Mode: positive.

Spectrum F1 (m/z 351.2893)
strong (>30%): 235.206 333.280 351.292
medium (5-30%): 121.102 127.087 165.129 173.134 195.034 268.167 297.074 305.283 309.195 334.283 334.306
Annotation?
Neutral losses: H2O to 333.280. Likely formula C22H38O3 ([M+H]+, ion C22H39O3+). Eluted at 1.5 min.
Candidates for C22H38O3 [M+H]+, with the chance of each: 3,4-Dimethyl-5-pentyl-2-furanundecanoic acid, CCCCCc1oc(CCCCCCCCCCC(=O)O)c(C)c1C 0.39; other 0.61

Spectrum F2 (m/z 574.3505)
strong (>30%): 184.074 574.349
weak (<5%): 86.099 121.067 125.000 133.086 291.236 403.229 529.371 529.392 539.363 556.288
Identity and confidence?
Ion formula probably C29H53NO8P+. Eluted at 1.6 min.

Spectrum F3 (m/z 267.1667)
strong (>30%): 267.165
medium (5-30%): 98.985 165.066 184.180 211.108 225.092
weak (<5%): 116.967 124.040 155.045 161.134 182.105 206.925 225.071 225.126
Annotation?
No formula scored well. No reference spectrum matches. Eluted at 1.5 min.

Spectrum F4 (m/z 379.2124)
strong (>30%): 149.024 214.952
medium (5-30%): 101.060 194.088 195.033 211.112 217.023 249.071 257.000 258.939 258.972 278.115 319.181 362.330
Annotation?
Likely formula C21H30O6 ([M+H]+, ion C21H31O6+). Class: Benzene and substituted derivatives. Eluted at 1.5 min.
Candidates for C21H30O6 [M+H]+, with the chance of each: CCCCC(CC)COC(=O)c1ccccc1C(=O)OC1(OC)CCCO1 0.14; CCCCCCCCOC(=O)c1ccccc1C(=O)OCCCCC(=O)O (in silico) 0.06; 2-[2-ethyl-6-(oxan-2-yloxy)hexoxy]carbonylbenzoic acid, CCC(CCCCOC1CCCCO1)COC(=O)c1ccccc1C(=O)O 0.04; other 0.76

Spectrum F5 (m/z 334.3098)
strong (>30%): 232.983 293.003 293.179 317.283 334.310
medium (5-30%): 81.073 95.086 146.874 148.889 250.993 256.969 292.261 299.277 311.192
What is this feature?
Neutral losses: NH3 to 317.283. Ion formula probably C22H40NO+. Some main peaks are unassigned, so the spectrum may be mixed. Eluted at 1.5 min.

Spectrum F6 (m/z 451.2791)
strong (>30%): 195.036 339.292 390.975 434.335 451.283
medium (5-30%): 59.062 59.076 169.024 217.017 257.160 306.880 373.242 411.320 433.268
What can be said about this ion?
Neutral losses: H2O to 433.268. Fragments with one fitting formula: 169.024 C6H5N2O4+. No formula scored well. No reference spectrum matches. Eluted at 1.5 min.

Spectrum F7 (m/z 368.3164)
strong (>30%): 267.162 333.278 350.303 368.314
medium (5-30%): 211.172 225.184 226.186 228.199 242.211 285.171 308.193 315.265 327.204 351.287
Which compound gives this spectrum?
No formula scored well. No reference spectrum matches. Eluted at 1.5 min.

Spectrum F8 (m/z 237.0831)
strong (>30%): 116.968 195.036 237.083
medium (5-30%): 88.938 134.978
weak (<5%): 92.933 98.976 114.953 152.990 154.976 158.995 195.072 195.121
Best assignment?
Probably not a sample metabolite as such: calcium adduct ion, CaC8H21O3S+. Eluted at 1.5 min.

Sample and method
Species: Homo sapiens
Study design: Lipidomics of subcutaneous white adipose tissue biopsies from patients carrying different hormone-sensitive lipase (HSL) variants. The design compares wild type, heterozygous and knockout HSL carriers.
Method: QTOF positive mode
Material: white subcutaneous adipose tissue
Title: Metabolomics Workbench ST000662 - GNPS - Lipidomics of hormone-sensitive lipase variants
